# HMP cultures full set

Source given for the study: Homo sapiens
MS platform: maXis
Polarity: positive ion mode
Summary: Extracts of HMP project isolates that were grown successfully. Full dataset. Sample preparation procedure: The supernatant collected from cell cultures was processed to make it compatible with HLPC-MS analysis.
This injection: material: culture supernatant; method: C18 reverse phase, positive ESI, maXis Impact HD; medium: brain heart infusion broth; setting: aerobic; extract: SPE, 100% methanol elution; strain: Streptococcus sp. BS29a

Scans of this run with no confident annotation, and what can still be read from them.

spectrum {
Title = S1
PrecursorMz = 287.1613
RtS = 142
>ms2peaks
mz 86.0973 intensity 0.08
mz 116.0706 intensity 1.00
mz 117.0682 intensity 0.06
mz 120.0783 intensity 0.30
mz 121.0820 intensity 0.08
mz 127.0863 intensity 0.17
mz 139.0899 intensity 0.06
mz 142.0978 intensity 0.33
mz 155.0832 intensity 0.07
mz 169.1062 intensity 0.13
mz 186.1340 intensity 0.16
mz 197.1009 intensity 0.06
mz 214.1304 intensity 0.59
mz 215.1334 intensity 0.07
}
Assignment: Small ions: 116.0706 C5H10NO2+.

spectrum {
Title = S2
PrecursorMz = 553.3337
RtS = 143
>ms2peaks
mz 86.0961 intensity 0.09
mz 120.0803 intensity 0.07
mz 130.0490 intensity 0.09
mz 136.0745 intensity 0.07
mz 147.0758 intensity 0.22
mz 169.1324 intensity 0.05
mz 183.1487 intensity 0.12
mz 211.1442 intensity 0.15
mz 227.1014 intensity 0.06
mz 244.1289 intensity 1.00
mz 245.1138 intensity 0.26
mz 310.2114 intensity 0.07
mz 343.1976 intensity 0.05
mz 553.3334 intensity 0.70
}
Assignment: Tentatively CC(C)CC(N)C(=O)N1CCCC1C(=O)NC(C(=O)N1CCCC1C(=O)NC(CCC(N)=O)C(=O)O)C(C)C or a related isomer (C26H44N6O7, [M+H]+).
Chance of each structure for C26H44N6O7 [M+H]+: CC(C)CC(N)C(=O)N1CCCC1C(=O)NC(C(=O)N1CCCC1C(=O)NC(CCC(N)=O)C(=O)O)C(C)C: 0.57 | CCC(C)C(N)C(=O)N1CCCC1C(=O)NC(C(=O)N1CCCC1C(=O)NC(CCC(N)=O)C(=O)O)C(C)C (in silico): 0.05 | not listed: 0.38
Peak formulas, by exact mass: m/z 86.0961 C5H12N+ | m/z 130.0490 C5H8NO3+ | m/z 136.0745 C8H10NO+ | m/z 147.0758 C5H11N2O3+ | m/z 169.1324 C9H17N2O+ | m/z 183.1487 C10H19N2O+ | m/z 211.1442 C11H19N2O2+ | m/z 244.1289 C10H18N3O4+ | m/z 310.2114 C16H28N3O3+ | m/z 553.3334 precursor

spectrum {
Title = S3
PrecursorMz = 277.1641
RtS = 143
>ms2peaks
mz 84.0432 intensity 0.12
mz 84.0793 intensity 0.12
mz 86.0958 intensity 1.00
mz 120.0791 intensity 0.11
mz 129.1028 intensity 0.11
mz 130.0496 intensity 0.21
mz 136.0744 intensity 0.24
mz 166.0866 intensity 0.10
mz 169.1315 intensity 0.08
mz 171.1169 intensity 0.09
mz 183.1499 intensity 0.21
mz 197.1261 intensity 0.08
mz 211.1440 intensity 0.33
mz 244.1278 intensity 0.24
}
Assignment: Small ions: 171.1169 C13H15+, 129.1028 C6H13N2O+, 86.0958 C5H12N+, 84.0793 C5H10N+. Commonly read as 86.0958 (leucine or isoleucine immonium), though other structures fit.

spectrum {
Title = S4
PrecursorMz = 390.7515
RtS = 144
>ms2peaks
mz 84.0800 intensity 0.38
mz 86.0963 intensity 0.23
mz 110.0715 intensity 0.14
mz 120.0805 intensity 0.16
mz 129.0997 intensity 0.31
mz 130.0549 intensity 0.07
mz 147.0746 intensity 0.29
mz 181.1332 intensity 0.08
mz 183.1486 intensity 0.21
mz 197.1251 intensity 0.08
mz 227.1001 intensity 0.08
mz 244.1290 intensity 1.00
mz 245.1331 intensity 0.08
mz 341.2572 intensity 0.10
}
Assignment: Small ions: 147.0746 C5H11N2O3+, 86.0963 C5H12N+, 84.0800 C5H10N+. Commonly read as 86.0963 (leucine or isoleucine immonium), 84.0800 (lysine or pipecolate immonium), though other structures fit.

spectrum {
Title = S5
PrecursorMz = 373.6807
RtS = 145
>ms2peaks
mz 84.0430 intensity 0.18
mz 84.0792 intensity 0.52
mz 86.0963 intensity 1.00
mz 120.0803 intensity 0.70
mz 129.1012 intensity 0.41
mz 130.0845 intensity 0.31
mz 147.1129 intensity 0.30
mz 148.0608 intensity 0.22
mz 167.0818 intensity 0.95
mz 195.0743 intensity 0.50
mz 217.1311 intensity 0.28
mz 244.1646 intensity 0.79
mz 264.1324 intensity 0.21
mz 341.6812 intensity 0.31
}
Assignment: Small ions: 86.0963 C5H12N+, 84.0792 C5H10N+. Commonly read as 86.0963 (leucine or isoleucine immonium), 84.0792 (lysine or pipecolate immonium), though other structures fit.

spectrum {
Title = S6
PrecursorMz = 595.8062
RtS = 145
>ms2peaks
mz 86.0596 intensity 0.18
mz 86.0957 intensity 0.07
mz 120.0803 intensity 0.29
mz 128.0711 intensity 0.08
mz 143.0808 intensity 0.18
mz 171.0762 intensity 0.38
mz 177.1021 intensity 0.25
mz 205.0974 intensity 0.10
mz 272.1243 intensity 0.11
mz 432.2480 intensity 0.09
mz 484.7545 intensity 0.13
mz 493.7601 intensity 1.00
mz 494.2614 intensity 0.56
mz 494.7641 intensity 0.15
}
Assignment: Small ions: 128.0711 C6H10NO2+, 86.0957 C5H12N+, 86.0596 C4H8NO+.

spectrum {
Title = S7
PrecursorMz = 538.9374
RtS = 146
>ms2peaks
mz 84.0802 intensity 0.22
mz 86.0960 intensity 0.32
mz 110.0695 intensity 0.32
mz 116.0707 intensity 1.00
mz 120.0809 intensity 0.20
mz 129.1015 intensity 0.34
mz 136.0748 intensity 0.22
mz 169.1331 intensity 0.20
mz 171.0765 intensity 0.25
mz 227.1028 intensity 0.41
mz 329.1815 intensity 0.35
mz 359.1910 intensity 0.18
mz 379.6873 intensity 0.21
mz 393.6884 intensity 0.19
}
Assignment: Small ions: 116.0707 C5H10NO2+, 86.0960 C5H12N+, 84.0802 C5H10N+. Commonly read as 86.0960 (leucine or isoleucine immonium), 84.0802 (lysine or pipecolate immonium), though other structures fit.

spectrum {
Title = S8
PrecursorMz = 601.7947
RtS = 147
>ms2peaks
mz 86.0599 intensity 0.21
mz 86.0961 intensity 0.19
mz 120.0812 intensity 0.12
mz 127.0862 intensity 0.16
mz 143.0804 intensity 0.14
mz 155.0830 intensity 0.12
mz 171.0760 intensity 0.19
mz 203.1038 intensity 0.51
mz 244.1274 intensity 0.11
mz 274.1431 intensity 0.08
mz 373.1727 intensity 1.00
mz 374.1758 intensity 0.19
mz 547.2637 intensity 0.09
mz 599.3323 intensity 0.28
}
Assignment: Small ions: 86.0961 C5H12N+, 86.0599 C4H8NO+. Commonly read as 86.0961 (leucine or isoleucine immonium), though other structures fit.

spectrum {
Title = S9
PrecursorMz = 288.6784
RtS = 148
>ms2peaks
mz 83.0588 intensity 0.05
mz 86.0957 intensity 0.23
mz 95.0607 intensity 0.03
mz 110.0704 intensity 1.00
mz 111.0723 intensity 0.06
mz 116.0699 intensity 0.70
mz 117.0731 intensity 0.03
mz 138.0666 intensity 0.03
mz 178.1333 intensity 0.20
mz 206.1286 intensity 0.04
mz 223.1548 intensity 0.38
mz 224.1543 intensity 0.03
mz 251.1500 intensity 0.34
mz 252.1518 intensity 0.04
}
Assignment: Small ions: 86.0957 C5H12N+. Commonly read as 86.0957 (leucine or isoleucine immonium), though other structures fit.

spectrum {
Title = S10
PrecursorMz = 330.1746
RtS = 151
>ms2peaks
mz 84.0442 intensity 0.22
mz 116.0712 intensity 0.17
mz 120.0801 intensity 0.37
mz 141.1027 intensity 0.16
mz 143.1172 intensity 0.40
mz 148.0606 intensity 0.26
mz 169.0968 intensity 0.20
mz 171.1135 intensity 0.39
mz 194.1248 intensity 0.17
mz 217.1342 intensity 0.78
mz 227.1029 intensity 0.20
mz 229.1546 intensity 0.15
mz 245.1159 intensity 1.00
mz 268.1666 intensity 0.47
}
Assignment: Small ions: 141.1027 C7H13N2O+, 116.0712 C5H10NO2+, 84.0442 C4H6NO+. Commonly read as 84.0442 (glutamate or glutamine fragment), though other structures fit.

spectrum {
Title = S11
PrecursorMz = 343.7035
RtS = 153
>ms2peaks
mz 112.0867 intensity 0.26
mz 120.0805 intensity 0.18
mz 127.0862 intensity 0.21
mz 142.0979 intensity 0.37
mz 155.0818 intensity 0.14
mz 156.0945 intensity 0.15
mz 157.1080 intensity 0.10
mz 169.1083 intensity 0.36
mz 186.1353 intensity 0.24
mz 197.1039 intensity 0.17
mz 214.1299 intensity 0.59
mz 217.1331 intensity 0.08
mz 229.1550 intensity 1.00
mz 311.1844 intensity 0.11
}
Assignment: Unknown.

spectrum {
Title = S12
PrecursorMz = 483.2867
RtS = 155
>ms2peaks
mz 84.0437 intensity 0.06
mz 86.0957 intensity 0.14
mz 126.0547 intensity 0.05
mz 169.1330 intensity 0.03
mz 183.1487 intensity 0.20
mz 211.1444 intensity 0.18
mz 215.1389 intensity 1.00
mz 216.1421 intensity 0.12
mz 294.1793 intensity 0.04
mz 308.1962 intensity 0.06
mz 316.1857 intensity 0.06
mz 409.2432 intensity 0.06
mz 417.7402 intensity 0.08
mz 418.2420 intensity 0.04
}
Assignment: Small ions: 86.0957 C5H12N+, 84.0437 C4H6NO+.

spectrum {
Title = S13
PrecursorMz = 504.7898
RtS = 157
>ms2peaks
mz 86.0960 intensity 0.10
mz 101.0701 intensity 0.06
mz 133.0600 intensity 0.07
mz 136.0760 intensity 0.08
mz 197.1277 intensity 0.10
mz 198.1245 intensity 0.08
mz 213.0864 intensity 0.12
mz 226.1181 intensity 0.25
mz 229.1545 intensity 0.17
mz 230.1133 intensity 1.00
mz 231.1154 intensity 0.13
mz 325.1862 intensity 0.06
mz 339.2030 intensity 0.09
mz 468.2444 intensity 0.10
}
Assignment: Small ions: 136.0760 C8H10NO+, 101.0701 C4H9N2O+, 86.0960 C5H12N+.

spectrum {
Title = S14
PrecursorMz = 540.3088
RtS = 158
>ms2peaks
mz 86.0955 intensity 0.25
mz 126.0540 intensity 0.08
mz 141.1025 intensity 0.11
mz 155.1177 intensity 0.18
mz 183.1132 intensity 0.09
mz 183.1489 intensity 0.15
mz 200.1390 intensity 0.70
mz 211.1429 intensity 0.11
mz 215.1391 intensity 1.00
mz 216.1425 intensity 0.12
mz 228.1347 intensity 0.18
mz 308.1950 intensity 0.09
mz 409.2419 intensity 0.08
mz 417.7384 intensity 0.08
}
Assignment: Small ions: 141.1025 C7H13N2O+, 86.0955 C5H12N+. Commonly read as 86.0955 (leucine or isoleucine immonium), though other structures fit.

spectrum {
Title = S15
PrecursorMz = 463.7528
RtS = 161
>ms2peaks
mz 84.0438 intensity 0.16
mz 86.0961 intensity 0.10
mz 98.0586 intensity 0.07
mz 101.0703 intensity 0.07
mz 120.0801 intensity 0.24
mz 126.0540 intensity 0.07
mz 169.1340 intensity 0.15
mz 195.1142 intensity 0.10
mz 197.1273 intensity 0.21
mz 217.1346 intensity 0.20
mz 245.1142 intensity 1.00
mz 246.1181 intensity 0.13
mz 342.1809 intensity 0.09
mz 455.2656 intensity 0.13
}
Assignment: Small ions: 169.1340 C9H17N2O+, 101.0703 C4H9N2O+, 86.0961 C5H12N+, 84.0438 C4H6NO+. Commonly read as 84.0438 (glutamate or glutamine fragment), though other structures fit.
